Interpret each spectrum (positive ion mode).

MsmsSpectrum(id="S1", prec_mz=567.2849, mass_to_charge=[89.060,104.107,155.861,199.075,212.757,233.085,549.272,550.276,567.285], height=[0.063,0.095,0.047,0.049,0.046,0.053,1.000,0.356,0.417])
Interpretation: Fragments with one fitting formula: 104.107 C5H14NO+, 89.060 C4H9O2+. RT = 11.9 min

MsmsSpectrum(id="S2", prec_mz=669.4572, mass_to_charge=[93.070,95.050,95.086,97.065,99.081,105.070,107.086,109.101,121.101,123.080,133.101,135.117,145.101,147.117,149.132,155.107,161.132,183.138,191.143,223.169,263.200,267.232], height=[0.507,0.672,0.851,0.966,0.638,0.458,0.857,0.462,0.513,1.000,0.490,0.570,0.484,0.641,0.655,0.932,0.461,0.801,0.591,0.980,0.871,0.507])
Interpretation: Fragments with one fitting formula: 147.117 C11H15+, 145.101 C11H13+, 135.117 C10H15+, 133.101 C10H13+, 121.101 C9H13+, 109.101 C8H13+, 107.086 C8H11+, 105.070 C8H9+, 99.081 C6H11O+, 97.065 C6H9O+, 95.086 C7H11+, 95.050 C6H7O+, 93.070 C7H9+. RT = 11.9 min

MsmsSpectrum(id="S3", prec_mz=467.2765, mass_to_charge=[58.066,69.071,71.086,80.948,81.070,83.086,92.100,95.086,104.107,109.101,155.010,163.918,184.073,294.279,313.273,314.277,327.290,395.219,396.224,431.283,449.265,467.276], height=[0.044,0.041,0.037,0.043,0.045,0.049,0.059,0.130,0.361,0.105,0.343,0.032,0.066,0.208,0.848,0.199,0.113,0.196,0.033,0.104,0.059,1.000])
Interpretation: Fragments with one fitting formula: 109.101 C8H13+, 104.107 C5H14NO+, 95.086 C7H11+, 83.086 C6H11+, 81.070 C6H9+, 58.066 C3H8N+. Possible markers: 104.107 (choline). RT = 12.0 min

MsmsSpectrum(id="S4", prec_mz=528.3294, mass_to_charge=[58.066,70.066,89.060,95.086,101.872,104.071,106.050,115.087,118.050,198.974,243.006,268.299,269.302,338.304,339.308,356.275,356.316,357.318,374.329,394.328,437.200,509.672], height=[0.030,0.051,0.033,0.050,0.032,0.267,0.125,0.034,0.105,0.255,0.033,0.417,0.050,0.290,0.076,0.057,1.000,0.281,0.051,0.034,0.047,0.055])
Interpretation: Fragments with one fitting formula: 118.050 C4H8NO3+, 106.050 C3H8NO3+, 104.071 C4H10NO2+. RT = 12.0 min

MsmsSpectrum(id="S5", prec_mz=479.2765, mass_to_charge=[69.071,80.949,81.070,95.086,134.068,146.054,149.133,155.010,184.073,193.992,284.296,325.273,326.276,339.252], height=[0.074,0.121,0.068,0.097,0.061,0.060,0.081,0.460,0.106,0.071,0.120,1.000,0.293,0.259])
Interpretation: Fragments with one fitting formula: 149.133 C11H17+, 95.086 C7H11+, 81.070 C6H9+, 69.071 C5H9+. RT = 12.1 min

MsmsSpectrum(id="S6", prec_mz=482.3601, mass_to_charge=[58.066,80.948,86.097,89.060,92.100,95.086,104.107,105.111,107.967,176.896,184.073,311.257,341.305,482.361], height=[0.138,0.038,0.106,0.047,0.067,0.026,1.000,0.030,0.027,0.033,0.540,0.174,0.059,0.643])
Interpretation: Fragments with one fitting formula: 104.107 C5H14NO+, 86.097 C5H12N+, 58.066 C3H8N+. Possible markers: 104.107 (choline). RT = 12.1 min

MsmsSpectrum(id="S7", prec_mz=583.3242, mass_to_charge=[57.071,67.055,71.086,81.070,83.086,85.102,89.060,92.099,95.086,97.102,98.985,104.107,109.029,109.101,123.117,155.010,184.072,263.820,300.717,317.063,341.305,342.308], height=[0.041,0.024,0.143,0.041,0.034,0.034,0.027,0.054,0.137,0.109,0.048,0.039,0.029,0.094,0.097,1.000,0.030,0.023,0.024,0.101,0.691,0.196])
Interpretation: Fragments with one fitting formula: 123.117 C9H15+, 109.101 C8H13+, 97.102 C7H13+, 95.086 C7H11+, 71.086 C5H11+. RT = 12.1 min

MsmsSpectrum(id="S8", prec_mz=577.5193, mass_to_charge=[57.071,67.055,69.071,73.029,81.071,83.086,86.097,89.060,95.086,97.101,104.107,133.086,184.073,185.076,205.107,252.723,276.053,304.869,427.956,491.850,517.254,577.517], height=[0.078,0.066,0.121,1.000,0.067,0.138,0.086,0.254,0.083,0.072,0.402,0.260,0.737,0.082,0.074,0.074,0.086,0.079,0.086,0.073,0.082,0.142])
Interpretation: Fragments with one fitting formula: 104.107 C5H14NO+, 97.101 C7H13+, 95.086 C7H11+, 89.060 C4H9O2+, 86.097 C5H12N+, 83.086 C6H11+, 81.071 C6H9+, 73.029 C3H5O2+, 69.071 C5H9+, 67.055 C5H7+, 57.071 C4H9+. Possible markers: 104.107 (choline), 89.060 (polyethylene glycol unit). RT = 12.1 min

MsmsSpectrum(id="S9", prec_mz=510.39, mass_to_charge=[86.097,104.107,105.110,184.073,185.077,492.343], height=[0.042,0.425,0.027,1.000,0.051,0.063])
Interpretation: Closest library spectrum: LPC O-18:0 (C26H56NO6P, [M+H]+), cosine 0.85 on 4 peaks; too weak to name it. Fragments with one fitting formula: 104.107 C5H14NO+. Possible markers: 104.107 (choline). RT = 12.1 min

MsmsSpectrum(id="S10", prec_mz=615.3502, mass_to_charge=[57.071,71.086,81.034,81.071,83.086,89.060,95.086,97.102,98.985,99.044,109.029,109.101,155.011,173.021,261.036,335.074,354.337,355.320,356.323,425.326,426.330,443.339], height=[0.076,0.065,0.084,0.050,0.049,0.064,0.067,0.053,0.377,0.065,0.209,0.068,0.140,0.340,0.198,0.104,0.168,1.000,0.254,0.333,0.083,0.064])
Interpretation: Fragments with one fitting formula: 109.101 C8H13+, 109.029 C6H5O2+, 99.044 C5H7O2+, 97.102 C7H13+, 95.086 C7H11+, 89.060 C4H9O2+, 81.034 C5H5O+, 71.086 C5H11+, 57.071 C4H9+. RT = 12.2 min

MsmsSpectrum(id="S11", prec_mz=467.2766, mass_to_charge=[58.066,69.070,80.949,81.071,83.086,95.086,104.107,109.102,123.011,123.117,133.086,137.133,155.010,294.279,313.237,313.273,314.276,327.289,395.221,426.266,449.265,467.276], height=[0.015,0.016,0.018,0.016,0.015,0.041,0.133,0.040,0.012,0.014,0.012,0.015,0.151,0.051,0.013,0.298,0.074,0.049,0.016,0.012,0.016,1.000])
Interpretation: Fragments with one fitting formula: 109.102 C8H13+, 104.107 C5H14NO+, 95.086 C7H11+, 83.086 C6H11+, 81.071 C6H9+, 69.070 C5H9+. Possible markers: 104.107 (choline). RT = 12.2 min

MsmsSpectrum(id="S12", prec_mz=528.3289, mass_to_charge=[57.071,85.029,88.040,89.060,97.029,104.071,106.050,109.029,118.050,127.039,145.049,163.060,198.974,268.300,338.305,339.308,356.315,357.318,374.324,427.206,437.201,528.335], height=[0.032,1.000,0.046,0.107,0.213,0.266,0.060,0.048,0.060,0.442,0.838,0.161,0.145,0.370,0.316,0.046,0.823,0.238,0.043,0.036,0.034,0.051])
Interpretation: Fragments with one fitting formula: 118.050 C4H8NO3+, 106.050 C3H8NO3+, 104.071 C4H10NO2+, 97.029 C5H5O2+, 89.060 C4H9O2+, 85.029 C4H5O2+. RT = 12.2 min

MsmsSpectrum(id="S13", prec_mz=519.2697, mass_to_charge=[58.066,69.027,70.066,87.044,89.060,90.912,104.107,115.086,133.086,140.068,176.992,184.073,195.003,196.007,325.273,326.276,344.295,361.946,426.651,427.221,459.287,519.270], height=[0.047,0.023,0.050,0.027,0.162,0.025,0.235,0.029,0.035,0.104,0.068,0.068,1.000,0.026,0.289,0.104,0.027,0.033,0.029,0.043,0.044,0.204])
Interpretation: Fragments with one fitting formula: 104.107 C5H14NO+, 89.060 C4H9O2+. Possible markers: 104.107 (choline), 89.060 (polyethylene glycol unit). RT = 12.2 min

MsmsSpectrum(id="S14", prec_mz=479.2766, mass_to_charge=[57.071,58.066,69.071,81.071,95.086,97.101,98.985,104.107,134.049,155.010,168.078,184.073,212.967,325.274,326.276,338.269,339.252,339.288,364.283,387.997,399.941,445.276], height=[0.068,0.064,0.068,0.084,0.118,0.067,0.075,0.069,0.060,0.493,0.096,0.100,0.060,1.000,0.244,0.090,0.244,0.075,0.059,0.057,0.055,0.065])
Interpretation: Fragments with one fitting formula: 104.107 C5H14NO+, 97.101 C7H13+, 95.086 C7H11+, 81.071 C6H9+, 69.071 C5H9+, 58.066 C3H8N+. RT = 12.3 min

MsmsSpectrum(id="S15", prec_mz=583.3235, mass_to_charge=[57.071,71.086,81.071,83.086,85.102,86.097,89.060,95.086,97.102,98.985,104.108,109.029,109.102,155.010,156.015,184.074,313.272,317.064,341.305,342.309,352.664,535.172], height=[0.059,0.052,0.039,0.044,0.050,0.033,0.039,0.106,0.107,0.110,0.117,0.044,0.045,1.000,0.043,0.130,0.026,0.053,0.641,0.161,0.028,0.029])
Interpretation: Fragments with one fitting formula: 104.108 C5H14NO+, 95.086 C7H11+, 85.102 C6H13+, 71.086 C5H11+. RT = 12.4 min

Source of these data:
Organism or sample type: Theonella swinhoei
Instrument: Q Exactive
Preparation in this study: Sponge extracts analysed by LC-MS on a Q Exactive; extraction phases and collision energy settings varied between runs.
Data set: Theonella swinhoei (white chemotype)
